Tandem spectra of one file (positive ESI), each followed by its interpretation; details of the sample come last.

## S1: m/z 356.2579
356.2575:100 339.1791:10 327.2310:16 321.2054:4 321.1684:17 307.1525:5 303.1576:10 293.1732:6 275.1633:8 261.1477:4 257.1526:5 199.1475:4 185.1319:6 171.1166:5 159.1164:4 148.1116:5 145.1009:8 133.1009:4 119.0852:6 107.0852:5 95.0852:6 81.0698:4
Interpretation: C23H34NO2+; most likely C23H33NO2 as [M+H]+. No structure assigned. (p = 0.78). RT 7.3 min.
Fragment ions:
- 81.0698 C6H9+
- 95.0852 C7H11+
- 107.0852 C8H11+
- 119.0852 C9H11+
- 148.1116 C10H14N+
- 159.1164 C12H15+
- 171.1166 C13H15+
- 185.1319 C14H17+
- 199.1475 C15H19+
- 257.1526 C17H21O2+ loss of C6H13N
- 327.2310 C22H31O2+ loss of CH3N
- 356.2575 C23H34NO2+ (precursor)

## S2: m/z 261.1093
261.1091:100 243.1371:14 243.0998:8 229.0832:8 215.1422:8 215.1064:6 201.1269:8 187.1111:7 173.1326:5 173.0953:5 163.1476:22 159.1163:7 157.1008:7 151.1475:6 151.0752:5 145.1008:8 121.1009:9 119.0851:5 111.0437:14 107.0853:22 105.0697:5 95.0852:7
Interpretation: C13H18NaO4+; most likely C13H18O4 as [M+Na]+. No structure assigned. (p = 0.78). RT 7.3 min.
Fragment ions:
- 95.0852 C7H11+
- 105.0697 C8H9+
- 107.0853 C8H11+
- 111.0437 C6H7O2+
- 119.0851 C9H11+
- 151.0752 C9H11O2+
- 157.1008 C12H13+
- 159.1163 C12H15+
- 173.0953 C12H13O+ loss of CH5NaO3
- 187.1111 C13H15O+ loss of H3NaO3
- 229.0832 C12H14NaO3+ loss of CH4O
- 261.1091 C13H18NaO4+ (precursor)

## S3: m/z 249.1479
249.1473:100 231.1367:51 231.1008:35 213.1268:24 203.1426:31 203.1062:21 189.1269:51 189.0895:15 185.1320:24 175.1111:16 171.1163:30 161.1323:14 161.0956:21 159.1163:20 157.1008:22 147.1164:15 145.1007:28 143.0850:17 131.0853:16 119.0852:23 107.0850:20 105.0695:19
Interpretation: C15H21O3+; most likely C15H20O3 as [M+H]+. No structure assigned. Likely class: Prenol lipids. (p = 0.81). RT 7.3 min.
Fragment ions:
- 105.0695 C8H9+
- 107.0850 C8H11+
- 119.0852 C9H11+
- 131.0853 C10H11+
- 143.0850 C11H11+
- 147.1164 C11H15+
- 157.1008 C12H13+ loss of C3H8O3
- 159.1163 C12H15+ loss of C3H6O3
- 161.0956 C11H13O+ loss of C4H8O2
- 161.1323 C12H17+ loss of C3H4O3
- 171.1163 C13H15+ loss of C2H6O3
- 175.1111 C12H15O+ loss of C3H6O2
- 185.1320 C14H17+ loss of CH2O2 + H2O
- 189.1269 C13H17O+ loss of C2H4O2
- 203.1062 C13H15O2+ loss of C2H6O
- 203.1426 C14H19O+ loss of CH2O2
- 213.1268 C15H17O+ loss of 2 H2O
- 231.1367 C15H19O2+ loss of H2O
- 249.1473 C15H21O3+ (precursor)

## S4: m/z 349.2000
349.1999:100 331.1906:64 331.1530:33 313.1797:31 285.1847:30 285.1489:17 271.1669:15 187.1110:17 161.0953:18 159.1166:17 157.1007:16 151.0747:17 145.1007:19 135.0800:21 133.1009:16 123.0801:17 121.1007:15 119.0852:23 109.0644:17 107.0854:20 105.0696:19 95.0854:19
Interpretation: C20H29O5+; most likely C20H28O5 as [M+H]+. No structure assigned. (p = 0.89). RT 7.3 min.
Fragment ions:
- 95.0854 C7H11+
- 105.0696 C8H9+
- 107.0854 C8H11+
- 109.0644 C7H9O+
- 119.0852 C9H11+
- 123.0801 C8H11O+
- 135.0800 C9H11O+
- 151.0747 C9H11O2+
- 157.1007 C12H13+
- 159.1166 C12H15+
- 161.0953 C11H13O+
- 187.1110 C13H15O+
- 285.1489 C18H21O3+ loss of C2H8O2
- 285.1847 C19H25O2+ loss of CH2O2 + H2O
- 313.1797 C20H25O3+ loss of 2 H2O
- 331.1906 C20H27O4+ loss of H2O
- 349.1999 C20H29O5+ (precursor)

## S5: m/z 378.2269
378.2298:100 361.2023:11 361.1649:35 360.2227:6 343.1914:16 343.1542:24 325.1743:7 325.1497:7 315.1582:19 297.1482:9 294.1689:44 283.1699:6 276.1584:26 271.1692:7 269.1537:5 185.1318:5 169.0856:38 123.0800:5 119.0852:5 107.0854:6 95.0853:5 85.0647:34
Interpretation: Small ions: 123.0800 C8H11O+, 119.0852 C9H11+, 107.0854 C8H11+, 95.0853 C7H11+, 85.0647 C5H9O+. RT 7.3 min.

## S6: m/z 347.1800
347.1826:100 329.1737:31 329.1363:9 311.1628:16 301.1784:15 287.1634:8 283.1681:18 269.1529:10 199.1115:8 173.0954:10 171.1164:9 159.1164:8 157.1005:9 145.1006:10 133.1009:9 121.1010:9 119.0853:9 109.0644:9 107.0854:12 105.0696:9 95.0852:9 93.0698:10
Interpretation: Small ions: 171.1164 C13H15+, 159.1164 C12H15+, 157.1005 C12H13+, 119.0853 C9H11+, 109.0644 C7H9O+, 107.0854 C8H11+, 105.0696 C8H9+, 95.0852 C7H11+, 93.0698 C7H9+. RT 7.3 min.

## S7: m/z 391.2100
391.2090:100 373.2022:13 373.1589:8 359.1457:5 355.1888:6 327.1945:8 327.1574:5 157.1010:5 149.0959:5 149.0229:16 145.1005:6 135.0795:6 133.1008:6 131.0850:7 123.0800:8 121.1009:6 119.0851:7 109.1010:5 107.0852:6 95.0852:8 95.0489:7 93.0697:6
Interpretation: C22H31O6+; most likely C22H30O6 as [M+H]+. No structure assigned. (p = 0.83). RT 7.4 min.
Fragment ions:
- 93.0697 C7H9+
- 95.0489 C6H7O+
- 95.0852 C7H11+
- 107.0852 C8H11+
- 109.1010 C8H13+
- 119.0851 C9H11+
- 123.0800 C8H11O+
- 131.0850 C10H11+
- 135.0795 C9H11O+
- 149.0229 C8H5O3+
- 149.0959 C10H13O+
- 157.1010 C12H13+
- 327.1574 C20H23O4+ loss of C2H8O2
- 327.1945 C21H27O3+ loss of CH2O2 + H2O
- 355.1888 C22H27O4+ loss of 2 H2O
- 391.2090 C22H31O6+ (precursor)

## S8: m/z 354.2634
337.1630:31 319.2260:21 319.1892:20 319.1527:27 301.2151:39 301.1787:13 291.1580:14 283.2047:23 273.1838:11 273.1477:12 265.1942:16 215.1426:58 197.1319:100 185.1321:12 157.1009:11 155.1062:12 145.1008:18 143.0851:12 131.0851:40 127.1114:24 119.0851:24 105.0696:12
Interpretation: Ion formula probably C20H36NO4+. Some main peaks are unassigned, so the spectrum may be mixed. RT 7.4 min.
